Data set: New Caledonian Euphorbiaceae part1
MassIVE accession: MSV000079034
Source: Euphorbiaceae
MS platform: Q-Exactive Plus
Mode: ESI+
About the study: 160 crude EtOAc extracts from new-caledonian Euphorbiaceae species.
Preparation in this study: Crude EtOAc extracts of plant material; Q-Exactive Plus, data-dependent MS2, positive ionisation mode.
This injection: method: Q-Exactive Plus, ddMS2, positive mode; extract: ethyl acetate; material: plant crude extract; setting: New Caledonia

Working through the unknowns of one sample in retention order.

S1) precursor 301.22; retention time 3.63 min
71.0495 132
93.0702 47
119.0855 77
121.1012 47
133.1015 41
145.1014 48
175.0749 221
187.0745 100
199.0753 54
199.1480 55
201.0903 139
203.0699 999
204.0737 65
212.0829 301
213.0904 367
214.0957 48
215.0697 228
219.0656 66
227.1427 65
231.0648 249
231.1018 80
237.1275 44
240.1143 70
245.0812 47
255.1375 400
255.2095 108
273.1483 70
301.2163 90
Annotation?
Fragments with one fitting formula: 71.0495 C4H7O+.

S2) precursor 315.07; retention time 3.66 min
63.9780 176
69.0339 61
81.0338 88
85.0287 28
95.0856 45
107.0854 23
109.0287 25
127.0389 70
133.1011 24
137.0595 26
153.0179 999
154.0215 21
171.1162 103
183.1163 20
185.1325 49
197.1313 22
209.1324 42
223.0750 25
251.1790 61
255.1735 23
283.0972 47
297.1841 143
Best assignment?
Fragments with one fitting formula: 127.0389 C6H7O3+, 81.0338 C5H5O+, 69.0339 C4H5O+.

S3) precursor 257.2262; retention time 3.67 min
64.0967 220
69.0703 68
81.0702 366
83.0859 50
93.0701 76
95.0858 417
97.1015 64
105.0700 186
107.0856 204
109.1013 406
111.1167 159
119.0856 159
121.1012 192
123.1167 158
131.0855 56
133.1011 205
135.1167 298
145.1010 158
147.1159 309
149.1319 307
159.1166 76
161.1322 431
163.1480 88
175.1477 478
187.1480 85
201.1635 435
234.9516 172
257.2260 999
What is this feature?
Fragments with one fitting formula: 163.1480 C12H19+, 161.1322 C12H17+, 159.1166 C12H15+, 145.1010 C11H13+, 131.0855 C10H11+, 123.1167 C9H15+, 119.0856 C9H11+, 111.1167 C8H15+, 109.1013 C8H13+, 107.0856 C8H11+, 105.0700 C8H9+, 97.1015 C7H13+, 95.0858 C7H11+, 93.0701 C7H9+, 83.0859 C6H11+, 81.0702 C6H9+, 69.0703 C5H9+.

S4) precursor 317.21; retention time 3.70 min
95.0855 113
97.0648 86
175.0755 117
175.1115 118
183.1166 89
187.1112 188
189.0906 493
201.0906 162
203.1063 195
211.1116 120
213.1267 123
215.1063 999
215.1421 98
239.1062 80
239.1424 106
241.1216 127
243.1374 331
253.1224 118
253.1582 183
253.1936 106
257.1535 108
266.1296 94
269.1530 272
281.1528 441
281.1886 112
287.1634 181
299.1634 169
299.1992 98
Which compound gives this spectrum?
Fragments with one fitting formula: 97.0648 C6H9O+, 95.0855 C7H11+.

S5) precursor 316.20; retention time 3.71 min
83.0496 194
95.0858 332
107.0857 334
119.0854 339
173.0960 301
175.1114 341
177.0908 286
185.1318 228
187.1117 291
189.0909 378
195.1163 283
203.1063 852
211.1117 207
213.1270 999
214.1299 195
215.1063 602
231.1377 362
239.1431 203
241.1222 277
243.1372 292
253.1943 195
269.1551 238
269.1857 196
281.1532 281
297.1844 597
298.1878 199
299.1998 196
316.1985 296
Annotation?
Fragments with one fitting formula: 119.0854 C9H11+, 107.0857 C8H11+, 95.0858 C7H11+, 83.0496 C5H7O+.

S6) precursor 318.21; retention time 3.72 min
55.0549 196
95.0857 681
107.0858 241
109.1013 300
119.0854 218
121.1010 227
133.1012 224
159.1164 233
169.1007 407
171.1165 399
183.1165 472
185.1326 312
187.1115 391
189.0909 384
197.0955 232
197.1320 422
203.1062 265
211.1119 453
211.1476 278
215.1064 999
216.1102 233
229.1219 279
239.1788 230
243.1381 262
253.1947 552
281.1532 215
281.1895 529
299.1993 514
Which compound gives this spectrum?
Fragments with one fitting formula: 109.1013 C8H13+, 107.0858 C8H11+, 95.0857 C7H11+, 55.0549 C4H7+.

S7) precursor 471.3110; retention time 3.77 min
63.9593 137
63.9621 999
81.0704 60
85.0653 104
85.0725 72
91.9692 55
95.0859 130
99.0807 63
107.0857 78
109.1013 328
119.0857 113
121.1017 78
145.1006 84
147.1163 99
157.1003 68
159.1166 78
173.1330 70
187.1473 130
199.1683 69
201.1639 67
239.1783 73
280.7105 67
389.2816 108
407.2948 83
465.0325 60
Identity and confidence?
Fragments with one fitting formula: 173.1330 C13H17+, 159.1166 C12H15+, 119.0857 C9H11+, 109.1013 C8H13+, 107.0857 C8H11+, 99.0807 C6H11O+, 95.0859 C7H11+, 85.0653 C5H9O+, 81.0704 C6H9+.

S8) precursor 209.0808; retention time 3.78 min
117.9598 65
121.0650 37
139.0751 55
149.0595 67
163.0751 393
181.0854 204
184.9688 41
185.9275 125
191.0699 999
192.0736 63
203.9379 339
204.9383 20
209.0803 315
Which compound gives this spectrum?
Unknown.

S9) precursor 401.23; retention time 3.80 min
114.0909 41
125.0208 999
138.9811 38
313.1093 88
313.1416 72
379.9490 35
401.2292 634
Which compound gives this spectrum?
No confident match or formula.

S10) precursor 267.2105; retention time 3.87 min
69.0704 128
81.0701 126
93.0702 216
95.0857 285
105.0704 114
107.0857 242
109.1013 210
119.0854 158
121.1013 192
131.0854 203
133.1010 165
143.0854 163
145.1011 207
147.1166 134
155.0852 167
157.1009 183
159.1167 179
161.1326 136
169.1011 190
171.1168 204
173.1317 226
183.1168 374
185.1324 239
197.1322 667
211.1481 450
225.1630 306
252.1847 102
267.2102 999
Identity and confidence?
Fragments with one fitting formula: 171.1168 C13H15+, 169.1011 C13H13+, 161.1326 C12H17+, 159.1167 C12H15+, 157.1009 C12H13+, 155.0852 C12H11+, 147.1166 C11H15+, 145.1011 C11H13+, 143.0854 C11H11+, 131.0854 C10H11+, 119.0854 C9H11+, 109.1013 C8H13+, 107.0857 C8H11+, 105.0704 C8H9+, 95.0857 C7H11+, 93.0702 C7H9+, 81.0701 C6H9+, 69.0704 C5H9+.

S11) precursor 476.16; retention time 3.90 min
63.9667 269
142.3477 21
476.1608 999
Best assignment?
Best ion formula, uncertain: C22H28NaO10+. The selected precursor is its M+1 isotope peak.

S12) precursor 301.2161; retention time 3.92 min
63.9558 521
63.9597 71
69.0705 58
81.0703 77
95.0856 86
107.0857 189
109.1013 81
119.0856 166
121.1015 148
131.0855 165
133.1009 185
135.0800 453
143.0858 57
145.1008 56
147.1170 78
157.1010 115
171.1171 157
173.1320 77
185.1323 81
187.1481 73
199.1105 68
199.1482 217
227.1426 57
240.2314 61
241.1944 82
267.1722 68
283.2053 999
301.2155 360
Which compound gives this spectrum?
Fragments with one fitting formula: 171.1171 C13H15+, 157.1010 C12H13+, 147.1170 C11H15+, 145.1008 C11H13+, 143.0858 C11H11+, 131.0855 C10H11+, 119.0856 C9H11+, 109.1013 C8H13+, 107.0857 C8H11+, 95.0856 C7H11+, 81.0703 C6H9+, 69.0705 C5H9+.

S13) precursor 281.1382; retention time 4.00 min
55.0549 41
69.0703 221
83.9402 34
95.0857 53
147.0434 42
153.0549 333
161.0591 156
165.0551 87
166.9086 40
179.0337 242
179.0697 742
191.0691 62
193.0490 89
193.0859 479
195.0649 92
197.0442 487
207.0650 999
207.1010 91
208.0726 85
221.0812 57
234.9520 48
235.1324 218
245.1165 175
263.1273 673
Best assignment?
Fragments with one fitting formula: 153.0549 C8H9O3+, 95.0857 C7H11+, 69.0703 C5H9+.

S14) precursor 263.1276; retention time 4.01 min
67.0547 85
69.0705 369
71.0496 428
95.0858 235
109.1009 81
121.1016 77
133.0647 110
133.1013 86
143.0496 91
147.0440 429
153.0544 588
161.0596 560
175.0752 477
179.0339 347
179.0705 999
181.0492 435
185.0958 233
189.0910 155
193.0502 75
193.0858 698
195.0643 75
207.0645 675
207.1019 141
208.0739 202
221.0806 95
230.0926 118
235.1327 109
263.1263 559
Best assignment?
Fragments with one fitting formula: 153.0544 C8H9O3+, 109.1009 C8H13+, 95.0858 C7H11+, 71.0496 C4H7O+, 69.0705 C5H9+, 67.0547 C5H7+.

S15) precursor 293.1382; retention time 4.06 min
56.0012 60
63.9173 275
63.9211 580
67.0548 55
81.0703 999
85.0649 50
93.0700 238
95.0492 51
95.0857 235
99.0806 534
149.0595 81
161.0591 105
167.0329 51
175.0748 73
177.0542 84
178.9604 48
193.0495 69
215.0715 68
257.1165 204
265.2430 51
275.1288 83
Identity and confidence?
Fragments with one fitting formula: 99.0806 C6H11O+, 95.0857 C7H11+, 95.0492 C6H7O+, 93.0700 C7H9+, 85.0649 C5H9O+, 81.0703 C6H9+, 67.0548 C5H7+.

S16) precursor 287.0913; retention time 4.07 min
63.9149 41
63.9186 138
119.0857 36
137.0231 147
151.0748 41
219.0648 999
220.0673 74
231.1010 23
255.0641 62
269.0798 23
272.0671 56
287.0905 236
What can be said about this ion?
Unassigned.

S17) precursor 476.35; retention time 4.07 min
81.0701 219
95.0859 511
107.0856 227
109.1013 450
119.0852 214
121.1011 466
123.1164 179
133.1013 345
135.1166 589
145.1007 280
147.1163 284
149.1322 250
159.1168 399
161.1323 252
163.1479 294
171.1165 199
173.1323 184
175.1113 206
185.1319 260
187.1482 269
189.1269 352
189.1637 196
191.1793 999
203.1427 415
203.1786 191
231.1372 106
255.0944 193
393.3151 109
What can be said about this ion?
Fragments with one fitting formula: 173.1323 C13H17+, 171.1165 C13H15+, 163.1479 C12H19+, 161.1323 C12H17+, 159.1168 C12H15+, 149.1322 C11H17+, 123.1164 C9H15+, 119.0852 C9H11+, 109.1013 C8H13+, 107.0856 C8H11+, 95.0859 C7H11+, 81.0701 C6H9+.

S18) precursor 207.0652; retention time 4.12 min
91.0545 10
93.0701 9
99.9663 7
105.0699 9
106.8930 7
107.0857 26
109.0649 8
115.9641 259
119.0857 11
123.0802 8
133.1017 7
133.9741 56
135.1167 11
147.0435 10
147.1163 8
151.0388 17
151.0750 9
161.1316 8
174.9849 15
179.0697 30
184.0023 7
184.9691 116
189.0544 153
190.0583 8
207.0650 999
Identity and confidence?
Not annotated.

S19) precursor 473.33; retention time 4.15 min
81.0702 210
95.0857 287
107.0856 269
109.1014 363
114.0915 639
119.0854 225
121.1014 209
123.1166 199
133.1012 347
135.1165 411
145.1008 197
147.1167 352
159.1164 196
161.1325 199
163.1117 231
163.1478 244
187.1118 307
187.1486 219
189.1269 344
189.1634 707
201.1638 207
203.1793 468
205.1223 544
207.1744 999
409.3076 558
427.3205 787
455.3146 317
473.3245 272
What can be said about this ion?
Fragments with one fitting formula: 163.1478 C12H19+, 163.1117 C11H15O+, 161.1325 C12H17+, 159.1164 C12H15+, 147.1167 C11H15+, 145.1008 C11H13+, 123.1166 C9H15+, 119.0854 C9H11+, 114.0915 C6H12NO+, 109.1014 C8H13+, 107.0856 C8H11+, 95.0857 C7H11+, 81.0702 C6H9+.
